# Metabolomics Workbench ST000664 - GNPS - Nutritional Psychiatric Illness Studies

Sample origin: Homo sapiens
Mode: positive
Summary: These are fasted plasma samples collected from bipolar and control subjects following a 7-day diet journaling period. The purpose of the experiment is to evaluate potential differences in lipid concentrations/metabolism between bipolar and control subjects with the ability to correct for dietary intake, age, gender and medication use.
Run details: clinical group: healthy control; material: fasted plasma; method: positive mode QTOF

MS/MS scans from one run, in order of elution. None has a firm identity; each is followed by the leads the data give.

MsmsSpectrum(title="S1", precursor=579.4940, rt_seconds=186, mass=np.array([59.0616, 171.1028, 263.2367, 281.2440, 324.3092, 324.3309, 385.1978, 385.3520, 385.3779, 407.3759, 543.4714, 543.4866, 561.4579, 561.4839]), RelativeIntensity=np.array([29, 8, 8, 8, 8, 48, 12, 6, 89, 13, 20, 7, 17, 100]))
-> Tentative composition C36H67O5+. This scan alone may not settle the call.

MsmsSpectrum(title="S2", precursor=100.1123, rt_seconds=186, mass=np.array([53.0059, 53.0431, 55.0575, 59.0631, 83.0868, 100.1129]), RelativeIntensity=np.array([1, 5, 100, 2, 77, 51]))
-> Composition C6H14N+; not identified further.

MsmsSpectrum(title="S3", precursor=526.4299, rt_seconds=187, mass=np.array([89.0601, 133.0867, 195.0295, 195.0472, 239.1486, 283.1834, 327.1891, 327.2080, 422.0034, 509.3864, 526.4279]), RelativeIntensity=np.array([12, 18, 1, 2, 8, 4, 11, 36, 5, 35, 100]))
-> By mass alone: 133.0867 C6H13O3+, 89.0601 C4H9O2+.

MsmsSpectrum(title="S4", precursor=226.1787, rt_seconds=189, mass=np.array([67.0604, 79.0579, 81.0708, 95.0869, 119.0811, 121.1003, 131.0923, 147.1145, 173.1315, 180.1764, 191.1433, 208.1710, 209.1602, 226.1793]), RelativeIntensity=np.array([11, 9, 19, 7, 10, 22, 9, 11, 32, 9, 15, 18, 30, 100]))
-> Composition C13H24NO2+; not identified further. This scan alone may not settle the call.

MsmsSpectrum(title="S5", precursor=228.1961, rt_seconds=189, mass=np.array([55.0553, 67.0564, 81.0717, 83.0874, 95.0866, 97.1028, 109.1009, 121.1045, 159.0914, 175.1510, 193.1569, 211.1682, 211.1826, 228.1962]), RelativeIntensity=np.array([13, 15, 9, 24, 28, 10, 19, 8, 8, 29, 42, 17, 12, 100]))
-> Composition C13H26NO2+; not identified further. This scan alone may not settle the call.

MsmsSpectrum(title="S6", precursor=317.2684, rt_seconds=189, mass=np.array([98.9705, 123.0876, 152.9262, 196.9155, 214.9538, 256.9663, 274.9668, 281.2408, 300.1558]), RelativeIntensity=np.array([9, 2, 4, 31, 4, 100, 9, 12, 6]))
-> Likely formula C18H36O4 ([M+H]+, ion C18H37O4+). Much of the strong signal is not assigned to this ion.

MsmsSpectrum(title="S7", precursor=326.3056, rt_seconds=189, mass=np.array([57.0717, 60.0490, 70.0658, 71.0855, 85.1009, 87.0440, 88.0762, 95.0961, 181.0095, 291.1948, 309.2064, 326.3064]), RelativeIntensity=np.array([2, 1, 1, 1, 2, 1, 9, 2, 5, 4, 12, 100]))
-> Likely formula C20H39NO2 ([M+H]+, ion C20H40NO2+).

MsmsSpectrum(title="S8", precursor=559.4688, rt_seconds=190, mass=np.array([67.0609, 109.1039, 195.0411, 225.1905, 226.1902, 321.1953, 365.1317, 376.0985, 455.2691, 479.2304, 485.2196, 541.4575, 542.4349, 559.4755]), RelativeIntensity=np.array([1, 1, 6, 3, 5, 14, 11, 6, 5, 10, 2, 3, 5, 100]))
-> Tentative composition C36H63O4+. This scan alone may not settle the call.

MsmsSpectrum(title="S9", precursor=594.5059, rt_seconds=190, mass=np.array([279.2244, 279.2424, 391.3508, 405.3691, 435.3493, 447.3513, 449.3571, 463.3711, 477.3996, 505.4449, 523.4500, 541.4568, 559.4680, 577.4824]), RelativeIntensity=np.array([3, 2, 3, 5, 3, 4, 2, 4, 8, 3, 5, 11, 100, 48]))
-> Tentative composition C36H68NO5+. Another ion of the same compound would help confirm this.

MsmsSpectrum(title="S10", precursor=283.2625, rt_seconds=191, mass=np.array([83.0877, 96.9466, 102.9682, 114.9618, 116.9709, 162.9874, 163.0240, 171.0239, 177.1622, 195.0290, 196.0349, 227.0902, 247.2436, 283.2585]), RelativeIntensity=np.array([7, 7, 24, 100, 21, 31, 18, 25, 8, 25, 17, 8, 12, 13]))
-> Tentative composition C18H35O2+. This scan alone may not settle the call. Much of the strong signal is not assigned to this ion.

MsmsSpectrum(title="S11", precursor=482.4024, rt_seconds=192, mass=np.array([85.0313, 89.0605, 100.1159, 133.0869, 133.1079, 177.1111, 283.0520, 283.1750, 283.2031, 383.3588, 419.3864, 465.3714, 465.3831, 482.4025]), RelativeIntensity=np.array([4, 5, 9, 13, 3, 6, 14, 56, 5, 26, 5, 12, 3, 100]), ion=["", "", "", "", "", "", "", "C12H27O7+", "", "", "", "", "", "C25H56NO7+ precursor"])
-> Likely formula C25H52O7 ([M+NH4]+, ion C25H56NO7+). This scan alone may not settle the call.
Chance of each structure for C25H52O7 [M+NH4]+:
- 0.16 CCCCCCCCCCCCCOCCOCCOCCOCCOCCOCCO
- 0.04 CCCCCCCCCCCC(C)OCCOCCOCCOCCOCCOCCO (in silico)
- 0.80 something else

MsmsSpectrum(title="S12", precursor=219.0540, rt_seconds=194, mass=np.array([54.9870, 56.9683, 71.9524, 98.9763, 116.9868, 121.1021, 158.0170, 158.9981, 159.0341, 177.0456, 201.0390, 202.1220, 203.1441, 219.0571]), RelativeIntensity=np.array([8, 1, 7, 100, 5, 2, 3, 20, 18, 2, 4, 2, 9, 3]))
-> Reads as metal adduct ion.

MsmsSpectrum(title="S13", precursor=345.2997, rt_seconds=194, mass=np.array([57.0721, 71.0870, 81.0714, 85.1049, 95.0858, 109.1023, 123.1177, 235.2470, 253.2519, 271.2618, 327.2511, 327.2887, 328.0796, 345.2971]), RelativeIntensity=np.array([6, 5, 4, 3, 5, 5, 3, 7, 22, 7, 3, 100, 18, 23]), ion=["", "", "", "", "C7H11+", "C8H13+", "", "", "C17H33O+ (C3H8O3 lost)", "", "", "C20H39O3+ (H2O lost)", "", "C20H41O4+ precursor"])
-> A weak lead: MG 17:0, C20H40O4, [M+H]+.

MsmsSpectrum(title="S14", precursor=362.3265, rt_seconds=194, mass=np.array([57.0727, 71.0867, 81.0712, 85.1019, 95.0859, 97.1012, 109.1013, 123.1164, 235.2427, 253.2520, 271.2616, 327.2888, 345.3002, 362.3226]), RelativeIntensity=np.array([5, 5, 2, 3, 5, 2, 2, 3, 2, 26, 7, 100, 53, 8]), ion=["", "C5H11+", "", "", "C7H11+", "", "", "", "", "C17H33O+", "", "C20H39O3+ (H2O + NH3 lost)", "C20H41O4+ (NH3 lost)", ""])
-> Probably MG 17:0, C20H40O4, as [M+NH4]+.

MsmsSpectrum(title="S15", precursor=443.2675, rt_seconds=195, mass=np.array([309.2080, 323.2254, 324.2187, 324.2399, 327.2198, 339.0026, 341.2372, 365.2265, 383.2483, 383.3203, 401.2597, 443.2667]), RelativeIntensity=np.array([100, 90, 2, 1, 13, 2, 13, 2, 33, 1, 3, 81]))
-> Tentative formulas, best first: C29H35N2O2+ (score 0.45, explains 91%). Losses from the precursor: C2H4O2 to 383.2483.
